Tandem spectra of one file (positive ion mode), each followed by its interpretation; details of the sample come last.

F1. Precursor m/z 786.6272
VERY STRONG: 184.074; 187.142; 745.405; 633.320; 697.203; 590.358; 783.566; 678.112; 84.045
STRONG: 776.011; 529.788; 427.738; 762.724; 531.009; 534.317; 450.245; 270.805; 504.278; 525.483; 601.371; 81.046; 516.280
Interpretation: No formula scored well. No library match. The spectrum may be mixed. RT 371 s. Collision energy 15.

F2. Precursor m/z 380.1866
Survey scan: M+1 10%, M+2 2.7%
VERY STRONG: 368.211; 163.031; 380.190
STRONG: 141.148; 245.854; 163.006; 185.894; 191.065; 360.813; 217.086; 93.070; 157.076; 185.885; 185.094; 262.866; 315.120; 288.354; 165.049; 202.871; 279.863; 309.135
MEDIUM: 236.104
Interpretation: No formula scored well. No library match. RT 374 s. Collision energy 15.

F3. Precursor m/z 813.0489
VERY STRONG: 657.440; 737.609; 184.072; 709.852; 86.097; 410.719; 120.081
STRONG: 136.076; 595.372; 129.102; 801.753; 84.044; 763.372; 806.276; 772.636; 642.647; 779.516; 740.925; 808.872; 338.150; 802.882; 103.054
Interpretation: No formula scored well. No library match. The spectrum may be mixed. RT 379 s. Collision energy 15.

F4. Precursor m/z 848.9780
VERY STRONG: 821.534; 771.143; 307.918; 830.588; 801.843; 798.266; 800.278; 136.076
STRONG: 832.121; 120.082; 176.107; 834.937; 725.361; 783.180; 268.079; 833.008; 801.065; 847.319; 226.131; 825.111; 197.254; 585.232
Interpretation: No formula scored well. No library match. The spectrum may be mixed. RT 386 s. Collision energy 15.

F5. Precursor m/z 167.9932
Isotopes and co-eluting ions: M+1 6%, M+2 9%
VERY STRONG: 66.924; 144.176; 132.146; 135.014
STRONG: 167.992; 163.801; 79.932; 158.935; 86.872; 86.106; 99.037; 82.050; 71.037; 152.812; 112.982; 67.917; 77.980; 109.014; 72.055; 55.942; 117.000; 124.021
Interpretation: Composition C7H6NS2+; not identified further. This scan alone may not settle the call. Much of the strong signal is not assigned to this ion. RT 390 s. Collision energy 15.

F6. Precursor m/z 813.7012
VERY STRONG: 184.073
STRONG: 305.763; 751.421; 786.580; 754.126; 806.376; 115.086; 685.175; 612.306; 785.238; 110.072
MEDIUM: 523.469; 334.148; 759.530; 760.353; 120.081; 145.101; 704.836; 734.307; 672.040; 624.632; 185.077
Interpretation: No formula scored well. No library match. The spectrum may be mixed. RT 395 s. Collision energy 15.

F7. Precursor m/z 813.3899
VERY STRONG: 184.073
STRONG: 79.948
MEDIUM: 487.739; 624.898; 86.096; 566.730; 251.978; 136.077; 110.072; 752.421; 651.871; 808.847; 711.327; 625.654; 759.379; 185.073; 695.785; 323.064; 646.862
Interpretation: No formula scored well. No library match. The spectrum may be mixed. RT 403 s. Collision energy 15.

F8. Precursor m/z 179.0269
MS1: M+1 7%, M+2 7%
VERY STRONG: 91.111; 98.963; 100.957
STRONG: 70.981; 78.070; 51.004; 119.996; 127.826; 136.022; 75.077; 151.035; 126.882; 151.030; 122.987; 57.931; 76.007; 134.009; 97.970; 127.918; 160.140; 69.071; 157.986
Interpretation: Mass differences fit HNCO to 136.022. No formula scored well. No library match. RT 414 s. Collision energy 15.

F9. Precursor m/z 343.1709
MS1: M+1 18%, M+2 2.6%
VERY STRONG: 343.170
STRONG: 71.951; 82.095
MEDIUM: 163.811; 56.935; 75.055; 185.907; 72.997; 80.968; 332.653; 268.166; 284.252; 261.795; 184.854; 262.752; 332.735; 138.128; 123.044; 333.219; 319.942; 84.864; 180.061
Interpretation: No formula scored well. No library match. RT 419 s. Collision energy 15.

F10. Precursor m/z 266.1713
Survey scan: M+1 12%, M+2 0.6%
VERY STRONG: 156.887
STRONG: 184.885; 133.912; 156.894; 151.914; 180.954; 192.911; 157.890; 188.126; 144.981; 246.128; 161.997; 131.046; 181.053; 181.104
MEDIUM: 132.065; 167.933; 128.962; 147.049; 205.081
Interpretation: Mass differences fit C6H6 to 188.126. No formula scored well. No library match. RT 421 s. Collision energy 15.

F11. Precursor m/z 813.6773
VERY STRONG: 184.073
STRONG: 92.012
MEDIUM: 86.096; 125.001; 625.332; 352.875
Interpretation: Likely formula C47H93N2O6P ([M+H]+, ion C47H94N2O6P+). The spectrum may be mixed. RT 429 s. Collision energy 15.
Fragment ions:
- 86.096 C5H12N+
- 125.001 C2H6O4P+
- 184.073 C5H15NO4P+

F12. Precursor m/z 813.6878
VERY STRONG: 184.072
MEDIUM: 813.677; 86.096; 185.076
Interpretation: Composition C47H94N2O6P+; not identified further. This scan alone may not settle the call. The spectrum may be mixed. RT 438 s. Collision energy 15.

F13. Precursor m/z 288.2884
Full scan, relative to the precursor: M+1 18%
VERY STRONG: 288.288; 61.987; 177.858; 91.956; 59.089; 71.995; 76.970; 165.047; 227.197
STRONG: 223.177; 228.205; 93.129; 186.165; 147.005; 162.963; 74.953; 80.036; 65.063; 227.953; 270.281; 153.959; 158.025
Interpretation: Tentative composition C17H38NO2+. Much of the strong signal is not assigned to this ion. RT 448 s. Collision energy 15.

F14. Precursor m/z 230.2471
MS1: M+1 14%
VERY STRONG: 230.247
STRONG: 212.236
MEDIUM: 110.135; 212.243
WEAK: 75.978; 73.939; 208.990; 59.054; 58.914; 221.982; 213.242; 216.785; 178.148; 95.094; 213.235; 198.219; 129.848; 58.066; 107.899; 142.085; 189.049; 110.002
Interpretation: Tentative composition C14H32NO+. RT 451 s. Collision energy 15.

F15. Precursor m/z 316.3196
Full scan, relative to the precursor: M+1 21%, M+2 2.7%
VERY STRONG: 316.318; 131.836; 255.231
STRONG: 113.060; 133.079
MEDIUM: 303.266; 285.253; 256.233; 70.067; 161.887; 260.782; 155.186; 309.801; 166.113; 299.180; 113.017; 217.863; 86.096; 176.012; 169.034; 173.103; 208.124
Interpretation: No formula scored well. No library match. RT 472 s. Collision energy 15.

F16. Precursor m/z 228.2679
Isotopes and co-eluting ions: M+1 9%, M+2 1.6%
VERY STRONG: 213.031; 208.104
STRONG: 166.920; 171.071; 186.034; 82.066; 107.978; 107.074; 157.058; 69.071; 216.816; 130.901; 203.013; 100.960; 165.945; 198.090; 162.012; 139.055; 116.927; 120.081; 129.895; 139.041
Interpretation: No formula scored well. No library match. RT 475 s. Collision energy 15.

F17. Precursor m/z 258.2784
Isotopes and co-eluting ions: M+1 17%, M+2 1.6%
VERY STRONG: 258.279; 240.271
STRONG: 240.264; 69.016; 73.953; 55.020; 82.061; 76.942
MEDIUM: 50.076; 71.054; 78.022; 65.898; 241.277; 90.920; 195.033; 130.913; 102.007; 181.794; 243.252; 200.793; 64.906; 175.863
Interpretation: Tentative composition C16H36NO+. Much of the strong signal is not assigned to this ion. RT 477 s. Collision energy 15.

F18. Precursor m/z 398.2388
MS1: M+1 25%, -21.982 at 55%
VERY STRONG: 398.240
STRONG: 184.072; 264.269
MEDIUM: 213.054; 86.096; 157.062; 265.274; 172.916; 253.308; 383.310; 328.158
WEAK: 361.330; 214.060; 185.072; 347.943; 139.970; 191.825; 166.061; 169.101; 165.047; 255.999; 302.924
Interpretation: No formula scored well. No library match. RT 478 s. Collision energy 15.

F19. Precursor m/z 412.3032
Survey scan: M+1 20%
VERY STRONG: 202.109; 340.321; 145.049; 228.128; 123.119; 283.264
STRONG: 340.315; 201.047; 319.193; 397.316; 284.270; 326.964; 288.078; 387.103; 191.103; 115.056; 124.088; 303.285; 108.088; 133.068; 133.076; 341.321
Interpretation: Mass differences fit C5H7NO3 to 283.264. No formula scored well. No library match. RT 481 s. Collision energy 15.

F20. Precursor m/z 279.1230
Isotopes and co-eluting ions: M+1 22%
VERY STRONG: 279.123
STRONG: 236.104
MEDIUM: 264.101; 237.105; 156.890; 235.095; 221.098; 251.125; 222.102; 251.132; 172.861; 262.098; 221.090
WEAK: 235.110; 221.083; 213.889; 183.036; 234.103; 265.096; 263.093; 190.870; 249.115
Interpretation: Tentative composition C16H15N4O+. RT 481 s. Collision energy 15.

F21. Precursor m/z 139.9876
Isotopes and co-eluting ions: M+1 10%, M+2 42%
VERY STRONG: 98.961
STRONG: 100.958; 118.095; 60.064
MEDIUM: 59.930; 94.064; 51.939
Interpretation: Likely inorganic or metal-containing ion. This scan alone may not settle the call. RT 489 s. Collision energy 15.

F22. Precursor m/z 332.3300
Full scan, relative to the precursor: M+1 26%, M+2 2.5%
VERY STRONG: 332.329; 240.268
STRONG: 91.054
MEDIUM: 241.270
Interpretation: Candidate ion formulas, none certain: C23H42N+ (score 0.87, explains 71%). Assuming C23H42N+: main product ions: 240.268 C16H34N+, 91.054 C7H7+. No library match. RT 496 s. Collision energy 15.

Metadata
Acquired on: Waters SYNAPT G2-S
